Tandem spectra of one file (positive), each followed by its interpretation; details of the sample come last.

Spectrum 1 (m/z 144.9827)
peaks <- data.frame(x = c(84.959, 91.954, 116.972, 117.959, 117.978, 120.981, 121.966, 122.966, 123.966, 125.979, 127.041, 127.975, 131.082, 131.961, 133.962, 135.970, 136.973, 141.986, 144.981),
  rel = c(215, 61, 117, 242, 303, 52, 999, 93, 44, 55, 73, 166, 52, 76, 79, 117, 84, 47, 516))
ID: Reads as inorganic or metal-containing ion. Eluted at 800 s.

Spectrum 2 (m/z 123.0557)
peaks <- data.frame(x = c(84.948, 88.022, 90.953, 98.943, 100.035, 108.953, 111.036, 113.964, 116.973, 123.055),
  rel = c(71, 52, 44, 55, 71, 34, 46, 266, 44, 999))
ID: Ion formula probably C6H7N2O+. Eluted at 802 s.

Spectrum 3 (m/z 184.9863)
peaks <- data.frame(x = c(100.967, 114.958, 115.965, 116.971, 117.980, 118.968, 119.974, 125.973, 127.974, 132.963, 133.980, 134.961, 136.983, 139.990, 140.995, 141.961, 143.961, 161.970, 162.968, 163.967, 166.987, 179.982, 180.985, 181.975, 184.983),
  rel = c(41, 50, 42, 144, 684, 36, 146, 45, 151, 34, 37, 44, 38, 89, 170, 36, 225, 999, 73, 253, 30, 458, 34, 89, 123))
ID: Reads as inorganic or metal-containing ion. Eluted at 797 s.

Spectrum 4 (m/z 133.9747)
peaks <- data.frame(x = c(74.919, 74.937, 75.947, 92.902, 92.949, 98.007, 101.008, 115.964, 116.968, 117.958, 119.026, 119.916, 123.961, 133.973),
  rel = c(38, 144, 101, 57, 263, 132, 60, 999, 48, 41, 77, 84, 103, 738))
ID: Reads as inorganic or metal-containing ion. Eluted at 797 s.

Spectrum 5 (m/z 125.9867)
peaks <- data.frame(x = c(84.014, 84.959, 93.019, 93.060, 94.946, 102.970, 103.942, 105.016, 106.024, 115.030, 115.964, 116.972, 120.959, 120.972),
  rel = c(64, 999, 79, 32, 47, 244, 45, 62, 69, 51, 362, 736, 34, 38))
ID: Reads as inorganic or metal-containing ion. Eluted at 801 s.

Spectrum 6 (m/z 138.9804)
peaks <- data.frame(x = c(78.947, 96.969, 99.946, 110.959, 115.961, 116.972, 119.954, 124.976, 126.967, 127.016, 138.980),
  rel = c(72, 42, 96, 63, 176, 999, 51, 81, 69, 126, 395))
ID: Reads as inorganic or metal-containing ion. This scan alone may not settle the call. Eluted at 799 s.

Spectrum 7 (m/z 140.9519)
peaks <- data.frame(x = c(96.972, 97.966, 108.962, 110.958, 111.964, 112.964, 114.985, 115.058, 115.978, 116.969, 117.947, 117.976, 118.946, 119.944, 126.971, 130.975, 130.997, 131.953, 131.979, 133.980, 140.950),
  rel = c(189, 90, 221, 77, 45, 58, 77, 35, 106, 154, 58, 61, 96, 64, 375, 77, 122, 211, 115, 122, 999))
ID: Reads as inorganic or metal-containing ion. This scan alone may not settle the call. Eluted at 801 s.

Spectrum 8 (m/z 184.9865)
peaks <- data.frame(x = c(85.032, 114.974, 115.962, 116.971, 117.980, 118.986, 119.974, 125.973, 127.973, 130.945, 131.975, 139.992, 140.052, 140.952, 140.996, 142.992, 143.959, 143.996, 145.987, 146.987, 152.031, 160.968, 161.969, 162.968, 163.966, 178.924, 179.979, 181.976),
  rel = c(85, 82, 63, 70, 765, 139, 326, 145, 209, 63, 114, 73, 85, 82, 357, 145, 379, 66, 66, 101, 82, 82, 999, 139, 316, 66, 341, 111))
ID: Reads as inorganic or metal-containing ion. Eluted at 802 s.

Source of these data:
Sample origin: Mus musculus
Instrument: maXis
Study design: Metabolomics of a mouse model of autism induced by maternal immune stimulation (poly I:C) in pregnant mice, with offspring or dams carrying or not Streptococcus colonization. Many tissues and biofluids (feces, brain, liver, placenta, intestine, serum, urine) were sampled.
Material: liver
Treatment: poly I:C, no Streptococcus
Title: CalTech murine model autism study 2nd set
